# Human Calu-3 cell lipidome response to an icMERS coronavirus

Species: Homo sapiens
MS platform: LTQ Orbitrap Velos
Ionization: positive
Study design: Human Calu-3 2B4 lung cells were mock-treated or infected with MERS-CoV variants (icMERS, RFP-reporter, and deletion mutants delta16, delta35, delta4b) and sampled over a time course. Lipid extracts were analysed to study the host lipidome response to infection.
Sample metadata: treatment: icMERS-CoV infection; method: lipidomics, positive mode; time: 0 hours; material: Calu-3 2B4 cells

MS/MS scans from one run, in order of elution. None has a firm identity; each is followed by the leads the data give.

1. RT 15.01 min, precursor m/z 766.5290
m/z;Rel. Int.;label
119.049;52;C8H7O+
121.065;309;C8H9O+
131.070;46;C6H11O3+
133.086;738;C6H13O3+
135.080;98;C9H11O+
147.080;287;C10H11O+
149.096;118;C10H13O+
163.112;75;C11H15O+
165.091;181;C10H13O2+
177.113;75;
177.126;61;C12H17O+
191.141;38;
247.205;1000;C17H27O+
291.232;516;C19H31O2+
Which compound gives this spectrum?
[M+NH4]+ of C39H72O13; a weak lead is CCCCCCCCCc1ccc(OCCOCCOCCOCCOCCOCCOCCOCCOCCOCCOCCOCCO)cc1 or something close to it. Likely class: Phenol ethers. (p = 0.52).
Candidates for C39H72O13 [M+NH4]+, with the chance of each: CCCCCCCCCc1ccc(OCCOCCOCCOCCOCCOCCOCCOCCOCCOCCOCCOCCO)cc1 0.36 | CCC(C)CCC(CC)c1ccc(OCCOCCOCCOCCOCCOCCOCCOCCOCCOCCOCCOCCO)cc1 0.04 | CCCCCCC(C)(C)c1ccc(OCCOCCOCCOCCOCCOCCOCCOCCOCCOCCOCCOCCO)cc1 0.03 | not listed 0.57

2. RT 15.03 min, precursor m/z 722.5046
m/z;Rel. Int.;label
121.065;168;C8H9O+
131.070;80;C6H11O3+
133.086;1000;C6H13O3+
147.080;113;C10H11O+
149.023;115;C8H5O3+
149.095;66;C10H13O+
165.090;213;C10H13O2+
177.112;186;C8H17O4+
209.118;83;C12H17O3+
235.098;74;
247.206;581;C17H27O+
273.221;68;C19H29O+
291.232;808;C19H31O2+
705.253;130;
Identity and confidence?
[M+NH4]+ of C37H68O12; a weak lead is CCCCCCCCCc1ccc(OCCOCCOCCOCCOCCOCCOCCOCCOCCOCCOCCO)cc1 or something close to it. Likely class: Phenol ethers. (p = 0.52).
Candidates for C37H68O12 [M+NH4]+, with the chance of each: CCCCCCCCCc1ccc(OCCOCCOCCOCCOCCOCCOCCOCCOCCOCCOCCO)cc1 0.39 | CCCCCCC(C)(C)c1ccc(OCCOCCOCCOCCOCCOCCOCCOCCOCCOCCOCCO)cc1 0.05 | CCC(C)CCC(CC)c1ccc(OCCOCCOCCOCCOCCOCCOCCOCCOCCOCCOCCO)cc1 0.05 | CCCCCC(C)(CC)c1ccc(OCCOCCOCCOCCOCCOCCOCCOCCOCCOCCOCCO)cc1 0.04 | not listed 0.47

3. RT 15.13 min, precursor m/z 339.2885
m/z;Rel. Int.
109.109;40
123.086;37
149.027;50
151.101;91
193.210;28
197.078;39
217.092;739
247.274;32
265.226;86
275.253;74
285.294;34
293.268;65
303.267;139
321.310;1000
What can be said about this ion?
Composition C21H39O3+; not identified further. This scan alone may not settle the call. Some main peaks are unassigned, so the spectrum may be mixed.

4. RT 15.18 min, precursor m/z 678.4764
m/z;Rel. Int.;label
121.065;134;C8H9O+
133.086;611;C6H13O3+
149.023;605;C8H5O3+
193.049;573;C10H9O4+
199.075;167;C13H11O2+
217.086;161;C13H13O3+
235.096;311;C13H15O4+
247.205;386;C17H27O+
291.232;540;C19H31O2+
341.065;317;
383.112;186;
427.138;178;
575.154;329;
661.228;1000;
Best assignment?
Composition C35H68NO11+; not identified further. Likely class: Phenol ethers. (p = 0.93)

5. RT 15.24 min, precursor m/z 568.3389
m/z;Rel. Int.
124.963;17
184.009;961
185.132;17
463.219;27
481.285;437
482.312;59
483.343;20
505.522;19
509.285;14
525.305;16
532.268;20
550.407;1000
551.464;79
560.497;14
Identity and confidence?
Ion formula probably C30H51NO7P+. This scan alone may not settle the call. Some main peaks are unassigned, so the spectrum may be mixed.

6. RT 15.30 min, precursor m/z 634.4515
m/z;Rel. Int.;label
121.065;504;C8H9O+
133.086;1000;C6H13O3+
135.080;49;C9H11O+
147.080;245;C10H11O+
149.096;100;C10H13O+
163.111;116;C11H15O+
165.091;292;C10H13O2+
177.112;141;C8H17O4+
209.117;87;C12H17O3+
245.310;51;
247.206;981;C17H27O+
289.252;56;C20H33O+
291.232;733;C19H31O2+
619.210;48;
What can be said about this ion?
Tentatively Nonoxynol-9, CCCCCCCCCc1ccc(OCCOCCOCCOCCOCCOCCOCCOCCOCCO)cc1 (C33H60O10, [M+NH4]+). Likely class: Phenol ethers. (p = 0.65).
Candidates for C33H60O10 [M+NH4]+, with the chance of each: Nonoxynol-9, CCCCCCCCCc1ccc(OCCOCCOCCOCCOCCOCCOCCOCCOCCO)cc1 0.65 | CCC(C)CC(C)(CC)c1ccc(OCCOCCOCCOCCOCCOCCOCCOCCOCCO)cc1 0.06 | CCC(C)CCC(CC)c1ccc(OCCOCCOCCOCCOCCOCCOCCOCCOCCO)cc1 0.05 | CCCCCCC(C)(C)c1ccc(OCCOCCOCCOCCOCCOCCOCCOCCOCCO)cc1 0.04 | not listed 0.20

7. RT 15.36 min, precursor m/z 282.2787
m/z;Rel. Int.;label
95.085;73;C7H11+
97.101;115;C7H13+
109.101;55;C8H13+
111.117;89;C8H15+
114.091;96;C6H12NO+
121.101;60;C9H13+
128.107;77;C7H14NO+
135.117;97;C10H15+
142.123;57;C8H16NO+
149.132;98;C11H17+
163.148;67;
247.242;342;C18H31+ (H2O + NH3 lost)
265.252;299;C18H33O+ (NH3 lost)
282.279;1000;C18H36NO+ (precursor)
What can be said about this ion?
Tentatively the lipid FA 18:1 amide (C18H35NO, [M+H]+). (p = 0.61)

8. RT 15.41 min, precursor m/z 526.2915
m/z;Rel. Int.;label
227.128;128;C12H19O4+
341.316;13;
385.251;1000;
508.331;119;
509.382;752;
What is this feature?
Ion formula probably C27H45NO7P+. (p = 0.51)

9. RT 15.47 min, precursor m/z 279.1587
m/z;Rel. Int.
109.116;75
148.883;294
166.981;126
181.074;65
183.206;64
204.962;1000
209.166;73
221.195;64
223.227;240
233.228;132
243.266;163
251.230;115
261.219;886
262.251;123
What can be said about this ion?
Composition C16H23O4+; not identified further. This scan alone may not settle the call. Some main peaks are unassigned, so the spectrum may be mixed.

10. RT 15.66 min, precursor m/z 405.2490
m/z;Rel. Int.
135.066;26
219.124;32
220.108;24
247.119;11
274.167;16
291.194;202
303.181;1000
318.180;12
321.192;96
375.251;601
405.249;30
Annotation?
Formula candidates: C21H33N4O4+ 0.37. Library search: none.

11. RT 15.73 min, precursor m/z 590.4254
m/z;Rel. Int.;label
104.107;186;
121.065;230;C8H9O+
131.070;55;C6H11O3+
133.086;1000;
147.080;102;C10H11O+
165.091;349;C10H13O2+
177.112;250;
209.117;154;C12H17O3+
247.205;440;C17H27O+
291.232;821;C19H31O2+
335.259;59;
447.257;80;C22H39O9+
503.212;130;
531.247;438;
Annotation?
[M+NH4]+ of C31H56O9; a weak lead is CCCCCCCCCc1ccc(OCCOCCOCCOCCOCCOCCOCCOCCO)cc1 or something close to it. Likely class: Phenol ethers. (p = 0.52).
Candidates for C31H56O9 [M+NH4]+, with the chance of each: CCCCCCCCCc1ccc(OCCOCCOCCOCCOCCOCCOCCOCCO)cc1 0.40 | CCCCCCC(C)(C)c1ccc(OCCOCCOCCOCCOCCOCCOCCOCCO)cc1 0.08 | CCCCC(CCCC)c1ccc(OCCOCCOCCOCCOCCOCCOCCOCCO)cc1 0.04 | CCC(C)CCC(CC)c1ccc(OCCOCCOCCOCCOCCOCCOCCOCCO)cc1 0.04 | not listed 0.44

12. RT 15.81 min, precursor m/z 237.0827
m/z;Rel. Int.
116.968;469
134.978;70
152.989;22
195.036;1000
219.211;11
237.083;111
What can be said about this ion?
Likely calcium adduct ion: CaC8H21O3S+. (p = 0.93)

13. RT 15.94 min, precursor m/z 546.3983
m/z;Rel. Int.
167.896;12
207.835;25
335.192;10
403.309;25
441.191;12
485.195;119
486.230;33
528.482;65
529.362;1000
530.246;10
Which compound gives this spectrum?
Composition C29H56NO8+; not identified further. This scan alone may not settle the call.

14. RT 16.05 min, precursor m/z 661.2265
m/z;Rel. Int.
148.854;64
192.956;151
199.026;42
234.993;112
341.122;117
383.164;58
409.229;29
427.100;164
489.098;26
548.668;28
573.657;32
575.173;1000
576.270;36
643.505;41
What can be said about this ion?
Ion formula probably C36H37O12+. This scan alone may not settle the call.

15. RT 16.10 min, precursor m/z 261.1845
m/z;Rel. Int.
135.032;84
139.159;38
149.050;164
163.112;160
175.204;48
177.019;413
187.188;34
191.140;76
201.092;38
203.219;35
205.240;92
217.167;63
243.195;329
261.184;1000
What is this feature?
Ion formula probably C17H25O2+. This scan alone may not settle the call.

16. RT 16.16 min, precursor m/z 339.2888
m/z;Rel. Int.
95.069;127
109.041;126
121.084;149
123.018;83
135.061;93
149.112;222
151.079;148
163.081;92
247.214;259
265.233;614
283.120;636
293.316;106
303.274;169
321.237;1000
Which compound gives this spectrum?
Composition C21H39O3+; not identified further. This scan alone may not settle the call.

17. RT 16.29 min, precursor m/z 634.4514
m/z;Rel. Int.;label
101.059;51;C5H9O2+
121.065;244;C8H9O+
133.086;1000;C6H13O3+
147.081;139;C10H11O+
149.096;121;C10H13O+
165.091;268;C10H13O2+
177.112;242;C8H17O4+
185.153;215;C11H21O2+
209.117;119;C12H17O3+
247.205;518;C17H27O+
273.222;61;C19H29O+
287.148;99;C14H23O6+
291.232;751;C19H31O2+
371.240;65;
Best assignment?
Tentatively Nonoxynol-9, CCCCCCCCCc1ccc(OCCOCCOCCOCCOCCOCCOCCOCCOCCO)cc1 (C33H60O10, [M+NH4]+). Likely class: Phenol ethers. (p = 0.65).
Candidates for C33H60O10 [M+NH4]+, with the chance of each: Nonoxynol-9, CCCCCCCCCc1ccc(OCCOCCOCCOCCOCCOCCOCCOCCOCCO)cc1 0.65 | CCC(C)CC(C)(CC)c1ccc(OCCOCCOCCOCCOCCOCCOCCOCCOCCO)cc1 0.06 | CCC(C)CCC(CC)c1ccc(OCCOCCOCCOCCOCCOCCOCCOCCOCCO)cc1 0.05 | CCCCCCC(C)(C)c1ccc(OCCOCCOCCOCCOCCOCCOCCOCCOCCO)cc1 0.04 | not listed 0.20

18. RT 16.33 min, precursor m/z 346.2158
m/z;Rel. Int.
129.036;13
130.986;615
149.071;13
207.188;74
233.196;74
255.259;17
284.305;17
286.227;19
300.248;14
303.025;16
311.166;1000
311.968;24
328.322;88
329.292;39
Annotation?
Ion formula probably C24H28NO+. This scan alone may not settle the call.

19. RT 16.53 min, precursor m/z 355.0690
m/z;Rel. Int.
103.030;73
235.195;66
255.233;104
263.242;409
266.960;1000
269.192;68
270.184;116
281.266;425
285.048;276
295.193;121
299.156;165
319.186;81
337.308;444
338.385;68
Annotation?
Likely siloxane background ion. This scan alone may not settle the call. (p = 0.93)

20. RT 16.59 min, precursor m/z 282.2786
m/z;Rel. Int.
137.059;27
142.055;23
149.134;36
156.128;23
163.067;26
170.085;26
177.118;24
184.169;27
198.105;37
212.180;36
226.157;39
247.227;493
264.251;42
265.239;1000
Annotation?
Composition C18H36NO+; not identified further. This scan alone may not settle the call.

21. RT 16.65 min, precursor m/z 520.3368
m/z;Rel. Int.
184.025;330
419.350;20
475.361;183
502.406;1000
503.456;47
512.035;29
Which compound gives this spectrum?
Composition C26H51NO7P+; not identified further. This scan alone may not settle the call. Some main peaks are unassigned, so the spectrum may be mixed.

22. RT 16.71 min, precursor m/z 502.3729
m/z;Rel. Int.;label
121.065;230;C8H9O+
133.086;805;
165.091;486;C10H13O2+
177.112;281;
203.179;86;C15H23+
209.117;235;C12H17O3+
247.205;254;C17H27O+
271.153;101;C14H23O5+
291.232;664;
330.279;85;
335.258;94;
359.206;914;C18H31O7+
361.273;1000;
485.347;323;C27H49O7+ (NH3 lost)
What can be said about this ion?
Composition C27H52NO7+; not identified further. (p = 0.95)

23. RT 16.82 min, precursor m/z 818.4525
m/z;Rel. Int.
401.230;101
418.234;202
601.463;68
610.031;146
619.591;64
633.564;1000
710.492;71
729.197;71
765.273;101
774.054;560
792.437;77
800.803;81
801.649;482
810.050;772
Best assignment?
Ion formula probably C40H68NO16+. This scan alone may not settle the call. Some main peaks are unassigned, so the spectrum may be mixed.

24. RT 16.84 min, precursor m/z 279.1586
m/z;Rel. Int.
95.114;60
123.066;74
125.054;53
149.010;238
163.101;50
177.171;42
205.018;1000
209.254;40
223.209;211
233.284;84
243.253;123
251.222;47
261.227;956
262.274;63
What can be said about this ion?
Composition C16H23O4+; not identified further. This scan alone may not settle the call. Some main peaks are unassigned, so the spectrum may be mixed.

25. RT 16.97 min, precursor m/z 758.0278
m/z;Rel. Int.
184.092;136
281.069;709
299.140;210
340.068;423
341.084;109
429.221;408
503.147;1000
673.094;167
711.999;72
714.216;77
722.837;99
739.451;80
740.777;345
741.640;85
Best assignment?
Likely siloxane background ion. This scan alone may not settle the call. (p = 0.93)

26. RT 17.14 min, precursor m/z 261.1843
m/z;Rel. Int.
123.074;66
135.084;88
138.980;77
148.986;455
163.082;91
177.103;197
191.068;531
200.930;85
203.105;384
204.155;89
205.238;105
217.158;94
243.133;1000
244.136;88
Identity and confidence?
Composition C17H25O2+; not identified further. This scan alone may not settle the call. Some main peaks are unassigned, so the spectrum may be mixed.

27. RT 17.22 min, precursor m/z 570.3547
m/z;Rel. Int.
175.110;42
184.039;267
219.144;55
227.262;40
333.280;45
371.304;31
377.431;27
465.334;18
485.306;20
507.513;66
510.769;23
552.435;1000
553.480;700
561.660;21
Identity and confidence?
Composition C30H53NO7P+; not identified further. This scan alone may not settle the call. Some main peaks are unassigned, so the spectrum may be mixed.

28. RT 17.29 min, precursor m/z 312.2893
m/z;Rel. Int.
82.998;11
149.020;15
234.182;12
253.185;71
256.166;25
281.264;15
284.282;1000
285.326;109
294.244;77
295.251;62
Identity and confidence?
Ion formula probably C19H38NO2+. Some main peaks are unassigned, so the spectrum may be mixed.

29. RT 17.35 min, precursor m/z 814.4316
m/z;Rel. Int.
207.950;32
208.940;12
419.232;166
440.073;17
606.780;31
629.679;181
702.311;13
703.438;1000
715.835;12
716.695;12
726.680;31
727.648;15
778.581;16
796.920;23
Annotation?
Composition C51H60NO8+; not identified further. Likely class: Benzene and substituted derivatives. This scan alone may not settle the call. (p = 0.93)
